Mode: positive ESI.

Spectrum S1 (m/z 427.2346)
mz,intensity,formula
330.1815,12,C18H24N3O3+
324.1639,17,
323.1605,38,
223.1444,38,C12H19N2O2+
217.0975,14,C12H13N2O2+
211.0797,20,
210.0763,100,C10H12NO4+
195.1494,34,C11H19N2O+
167.1545,52,C10H19N2+
166.0864,17,C9H12NO2+
What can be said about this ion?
C23H31N4O4+; most likely C23H30N4O4 as [M+H]+. No structure assigned. This scan alone may not settle the call. Estimated probability 0.86. Eluted at 3.4 min.

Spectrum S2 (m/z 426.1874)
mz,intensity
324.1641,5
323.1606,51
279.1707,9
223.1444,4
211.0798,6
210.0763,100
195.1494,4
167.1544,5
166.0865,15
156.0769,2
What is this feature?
Tentative formulas, best first: C19H28N3O8+ 0.70. The first would be C19H27N3O8 as [M+H]+. If C19H28N3O8+: main product ions: 323.1606 C16H23N2O5+, 279.1707 C15H23N2O3+, 210.0763 C10H12NO4+, 167.1544 C10H19N2+, 166.0865 C9H12NO2+. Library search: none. Eluted at 3.4 min.

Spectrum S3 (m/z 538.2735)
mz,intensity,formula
538.2739,100,precursor
439.2056,13,
425.1902,16,C20H29N2O8+
293.1137,3,C14H17N2O5+
277.1303,3,C15H19NO4+•
263.1393,9,C14H19N2O3+
213.1237,10,C10H17N2O3+
200.1284,4,C10H18NO3+
120.0809,3,
116.0707,3,C5H10NO2+
What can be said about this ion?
Best ion formula, uncertain: C26H40N3O9+. This scan alone may not settle the call. Estimated probability 0.61. Eluted at 3.5 min.

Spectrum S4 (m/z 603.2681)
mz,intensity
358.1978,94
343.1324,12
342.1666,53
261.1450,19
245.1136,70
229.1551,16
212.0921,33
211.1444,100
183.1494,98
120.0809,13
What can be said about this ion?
Tentative formulas, best first: C32H40N2NaO8+ 0.17. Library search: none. Eluted at 3.5 min.

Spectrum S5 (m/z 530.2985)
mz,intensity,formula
355.1507,11,
271.1289,6,C12H19N2O5+
229.1551,100,C11H21N2O3+
226.1077,28,C11H16NO4+
212.0921,7,C10H14NO4+
155.0818,17,C7H11N2O2+
148.0606,10,C5H10NO4+
127.0867,8,C6H11N2O+
120.0809,11,
102.0552,15,C4H8NO2+
What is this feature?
Tentatively CCC(C)C(NC(=O)C1CCCN1C(=O)C(Cc1ccccc1)NC(=O)C1CCCN1C(=O)CN)C(=O)O or a related isomer (C27H39N5O6, [M+H]+). Estimated probability 0.51. Eluted at 3.5 min.

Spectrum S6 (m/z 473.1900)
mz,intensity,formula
473.1901,100,precursor
326.1214,27,C13H21NNaO7+
243.1343,3,C11H19N2O4+
229.1550,5,C11H21N2O3+
213.1236,3,C10H17N2O3+
212.0920,15,C10H14NO4+
199.1231,3,C13H15N2+
184.0970,6,C9H14NO3+
172.1123,4,C12H14N+
170.0965,4,C12H12N+
What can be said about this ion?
C22H30N2NaO8+; most likely C22H30N2O8 as [M+Na]+. No structure assigned. This ion alone may not settle the call. Estimated probability 0.77. Eluted at 3.5 min.

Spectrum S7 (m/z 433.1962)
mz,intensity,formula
433.1977,71,precursor
359.1607,65,C19H23N2O5+
245.0927,58,C13H13N2O3+
240.1235,75,C12H18NO4+
211.1080,90,C10H15N2O3+
171.0654,71,C8H11O4+
166.0862,69,C9H12NO2+
133.0861,49,C6H13O3+
120.0809,100,
103.0391,88,C4H7O3+
What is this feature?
Best ion formula, uncertain: C22H29N2O7+. Estimated probability 0.84. Eluted at 3.5 min.

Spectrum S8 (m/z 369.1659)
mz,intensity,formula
369.1658,2,precursor
325.1761,17,C16H25N2O5+
323.1605,9,C16H23N2O5+
281.1749,3,
279.1706,4,
263.1645,7,C16H23O3+
211.1442,3,
211.0797,7,
210.0763,100,C10H12NO4+
166.0865,24,C9H12NO2+
Annotation?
C17H25N2O7+; most likely C17H24N2O7 as [M+H]+. No structure assigned. Estimated probability 0.89. Eluted at 3.5 min.

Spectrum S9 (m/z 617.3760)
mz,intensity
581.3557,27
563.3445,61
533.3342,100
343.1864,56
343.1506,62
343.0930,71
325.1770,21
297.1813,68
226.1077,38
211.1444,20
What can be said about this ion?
Neutral losses: 2 H2O to 581.3557, 3 H2O to 563.3445. No confident formula. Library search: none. Eluted at 3.5 min.

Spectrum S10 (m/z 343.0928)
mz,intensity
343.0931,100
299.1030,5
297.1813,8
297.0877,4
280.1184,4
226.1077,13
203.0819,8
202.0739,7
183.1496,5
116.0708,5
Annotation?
Likely calcium adduct ion: CaC11H19N4O6+. Estimated probability 0.52. Eluted at 3.6 min.

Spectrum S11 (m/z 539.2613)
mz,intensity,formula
496.2748,16,
495.2720,100,C26H35N6O4+
436.2241,17,C25H30N3O4+
425.1900,31,
348.2037,25,C17H26N5O3+
339.1711,12,C20H23N2O3+
295.1299,18,
285.1711,13,
183.1244,21,C8H15N4O+
141.1023,13,C7H13N2O+
What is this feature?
C27H35N6O6+; most likely C27H34N6O6 as [M+H]+. No structure assigned. Estimated probability 0.73. Eluted at 3.6 min.

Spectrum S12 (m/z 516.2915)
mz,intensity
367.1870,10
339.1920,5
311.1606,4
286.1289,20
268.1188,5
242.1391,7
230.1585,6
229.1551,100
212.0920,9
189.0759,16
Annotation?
Tentative formulas, best first: C24H42N3O9+ 0.75. The first would be C24H41N3O9 as [M+H]+. If C24H42N3O9+: peaks explained: 367.1870 C18H27N2O6+, 339.1920 C17H27N2O5+, 311.1606 C15H23N2O5+, 286.1289 C13H20NO6+, 268.1188 C13H18NO5+, 242.1391 C12H20NO4+, 229.1551 C11H21N2O3+, 212.0920 C10H14NO4+, 189.0759 C8H13O5+. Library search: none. Eluted at 3.6 min.

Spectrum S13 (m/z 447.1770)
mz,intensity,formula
401.1714,100,C21H25N2O6+
332.1133,97,C17H18NO6+
304.1182,23,C16H18NO5+
286.1077,96,C16H16NO4+
282.0976,34,C13H16NO6+
254.1026,81,C12H16NO5+
240.0870,34,C11H14NO5+
212.0920,29,C10H14NO4+
120.0809,46,
116.0707,46,C5H10NO2+
Which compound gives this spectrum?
C22H27N2O8+; most likely C22H26N2O8 as [M+H]+. No structure assigned. Estimated probability 0.82. Eluted at 3.6 min.

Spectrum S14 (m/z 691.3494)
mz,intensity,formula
332.1642,15,
287.1428,6,
251.1216,4,C13H19N2OS+
245.1289,5,C14H17N2O2+
214.1272,6,
213.1236,100,C10H17N2O3+
201.1236,19,C9H17N2O3+
173.1288,5,C8H17N2O2+
116.0707,7,C5H10NO2+
104.0529,3,
Best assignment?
Best ion formula, uncertain: C33H51N6O8S+. Likely class: Polypeptides. Estimated probability 0.89. Eluted at 3.6 min.

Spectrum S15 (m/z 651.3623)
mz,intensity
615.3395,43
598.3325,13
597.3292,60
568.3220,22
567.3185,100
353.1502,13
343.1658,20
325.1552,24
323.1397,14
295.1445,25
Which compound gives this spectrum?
Neutral losses: 2 H2O to 615.3395, 3 H2O to 597.3292. No confident formula. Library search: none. Eluted at 3.6 min.

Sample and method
Organism or sample type: Bradyrhizobium sp. CF659
Mass spectrometer: Q Exactive
Preparation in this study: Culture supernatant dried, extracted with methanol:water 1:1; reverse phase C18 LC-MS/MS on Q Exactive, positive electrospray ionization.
Run details: strain: Bradyrhizobium sp. CF659; extract: methanol-water (1:1); medium: R2A; material: culture supernatant; method: C18 reverse phase, positive mode, Q Exactive
Project: Populus trees 153 microbial isolates
